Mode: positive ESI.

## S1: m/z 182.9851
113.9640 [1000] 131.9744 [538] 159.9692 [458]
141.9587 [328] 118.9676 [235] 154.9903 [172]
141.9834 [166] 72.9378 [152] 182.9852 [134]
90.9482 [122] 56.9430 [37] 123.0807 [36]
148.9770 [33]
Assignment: Reads as inorganic or metal-containing ion. RT 211 s.

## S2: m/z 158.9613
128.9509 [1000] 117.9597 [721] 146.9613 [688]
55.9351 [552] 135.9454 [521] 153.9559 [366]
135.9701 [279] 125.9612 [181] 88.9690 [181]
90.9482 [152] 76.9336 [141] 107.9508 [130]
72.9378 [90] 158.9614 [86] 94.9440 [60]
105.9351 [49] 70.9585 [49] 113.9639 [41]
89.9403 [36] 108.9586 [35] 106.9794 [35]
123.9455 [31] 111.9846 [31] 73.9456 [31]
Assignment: Reads as inorganic or metal-containing ion. RT 212 s.

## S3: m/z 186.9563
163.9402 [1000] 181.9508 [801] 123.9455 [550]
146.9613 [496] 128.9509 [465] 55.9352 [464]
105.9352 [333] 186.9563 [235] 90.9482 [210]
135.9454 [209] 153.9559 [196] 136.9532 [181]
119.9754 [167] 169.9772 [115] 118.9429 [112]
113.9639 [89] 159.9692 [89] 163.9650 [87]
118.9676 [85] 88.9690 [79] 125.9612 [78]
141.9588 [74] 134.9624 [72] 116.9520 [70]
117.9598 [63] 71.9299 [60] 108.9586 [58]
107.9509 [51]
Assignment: Reads as inorganic or metal-containing ion. RT 212 s.

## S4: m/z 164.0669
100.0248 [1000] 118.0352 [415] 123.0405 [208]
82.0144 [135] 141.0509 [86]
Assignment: Probably not a sample metabolite as such: magnesium adduct ion, MgC6H10N3O+. RT 213 s.

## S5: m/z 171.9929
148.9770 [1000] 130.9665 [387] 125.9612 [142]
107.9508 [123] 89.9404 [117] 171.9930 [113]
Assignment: Reads as inorganic or metal-containing ion. RT 213 s.

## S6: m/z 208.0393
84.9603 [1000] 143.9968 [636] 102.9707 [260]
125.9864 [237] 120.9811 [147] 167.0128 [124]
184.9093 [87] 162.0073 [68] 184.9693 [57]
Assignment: Probably not a sample metabolite as such: calcium adduct ion, CaC7H10N3O2+. RT 213 s.

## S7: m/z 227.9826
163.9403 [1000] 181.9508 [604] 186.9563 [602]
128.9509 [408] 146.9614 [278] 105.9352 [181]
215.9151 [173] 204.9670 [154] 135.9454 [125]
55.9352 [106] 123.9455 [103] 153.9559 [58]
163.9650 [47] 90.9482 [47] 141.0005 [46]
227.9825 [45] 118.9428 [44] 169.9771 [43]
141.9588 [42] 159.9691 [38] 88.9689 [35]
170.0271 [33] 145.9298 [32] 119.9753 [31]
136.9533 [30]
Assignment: Reads as inorganic or metal-containing ion. RT 213 s.

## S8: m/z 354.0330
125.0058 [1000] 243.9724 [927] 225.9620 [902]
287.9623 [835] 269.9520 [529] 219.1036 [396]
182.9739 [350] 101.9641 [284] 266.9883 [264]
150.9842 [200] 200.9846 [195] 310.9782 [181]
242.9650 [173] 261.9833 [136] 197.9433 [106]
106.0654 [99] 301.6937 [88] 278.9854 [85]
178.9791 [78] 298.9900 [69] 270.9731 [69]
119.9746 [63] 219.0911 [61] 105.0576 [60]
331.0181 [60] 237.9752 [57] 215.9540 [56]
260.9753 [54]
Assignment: Reads as inorganic or metal-containing ion. RT 214 s.

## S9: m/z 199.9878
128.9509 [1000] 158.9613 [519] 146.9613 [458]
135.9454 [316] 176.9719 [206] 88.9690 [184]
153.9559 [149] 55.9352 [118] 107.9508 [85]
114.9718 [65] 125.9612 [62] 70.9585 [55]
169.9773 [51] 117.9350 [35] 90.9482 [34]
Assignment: Reads as inorganic or metal-containing ion. RT 214 s.

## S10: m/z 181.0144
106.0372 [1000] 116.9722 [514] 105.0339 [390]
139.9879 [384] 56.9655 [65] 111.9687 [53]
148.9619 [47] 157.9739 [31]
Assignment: Reads as inorganic or metal-containing ion. This scan alone may not settle the call. RT 214 s.

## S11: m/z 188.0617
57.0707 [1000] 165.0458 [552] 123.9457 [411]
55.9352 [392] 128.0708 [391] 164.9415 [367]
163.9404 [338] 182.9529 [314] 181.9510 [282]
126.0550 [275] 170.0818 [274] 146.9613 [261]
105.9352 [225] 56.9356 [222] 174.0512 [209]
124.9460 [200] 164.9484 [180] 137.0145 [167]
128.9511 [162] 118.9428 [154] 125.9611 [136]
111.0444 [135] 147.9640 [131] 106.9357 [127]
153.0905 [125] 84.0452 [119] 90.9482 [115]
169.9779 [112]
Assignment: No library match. No confident formula. RT 215 s.

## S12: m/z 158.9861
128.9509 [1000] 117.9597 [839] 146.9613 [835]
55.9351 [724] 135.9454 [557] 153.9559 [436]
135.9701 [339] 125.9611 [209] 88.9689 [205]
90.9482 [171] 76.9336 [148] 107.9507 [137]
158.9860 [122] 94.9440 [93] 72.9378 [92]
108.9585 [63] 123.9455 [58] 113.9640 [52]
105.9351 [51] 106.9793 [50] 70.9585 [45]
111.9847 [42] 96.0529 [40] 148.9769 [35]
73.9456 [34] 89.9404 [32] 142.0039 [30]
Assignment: Reads as inorganic or metal-containing ion. RT 215 s.

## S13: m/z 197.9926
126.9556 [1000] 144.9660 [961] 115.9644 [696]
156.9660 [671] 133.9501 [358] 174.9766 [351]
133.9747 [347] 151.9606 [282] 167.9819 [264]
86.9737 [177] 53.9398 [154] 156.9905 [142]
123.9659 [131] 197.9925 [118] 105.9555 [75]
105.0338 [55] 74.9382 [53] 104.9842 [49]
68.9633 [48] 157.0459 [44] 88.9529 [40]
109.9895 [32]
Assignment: Reads as inorganic or metal-containing ion. RT 215 s.

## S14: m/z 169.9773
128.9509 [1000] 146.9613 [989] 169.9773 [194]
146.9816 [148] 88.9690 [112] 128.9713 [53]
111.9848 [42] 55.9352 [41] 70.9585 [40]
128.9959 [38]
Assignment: Reads as inorganic or metal-containing ion. RT 216 s.

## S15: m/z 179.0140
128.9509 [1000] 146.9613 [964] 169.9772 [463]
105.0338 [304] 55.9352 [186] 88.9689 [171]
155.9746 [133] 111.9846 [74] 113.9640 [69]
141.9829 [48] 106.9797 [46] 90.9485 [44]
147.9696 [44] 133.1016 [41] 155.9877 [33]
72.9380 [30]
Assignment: Reads as inorganic or metal-containing ion. RT 216 s.

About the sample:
MS platform: Q-Exactive HF
Study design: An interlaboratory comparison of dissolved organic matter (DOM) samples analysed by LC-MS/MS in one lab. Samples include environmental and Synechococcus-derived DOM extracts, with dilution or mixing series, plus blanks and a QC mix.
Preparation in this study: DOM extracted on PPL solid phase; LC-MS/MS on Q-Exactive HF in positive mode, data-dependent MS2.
Run details: method: Q-Exactive HF, positive mode, MS2; run type: pooled QC
Project: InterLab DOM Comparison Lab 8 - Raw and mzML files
Keywords: InterLab DOM Samples
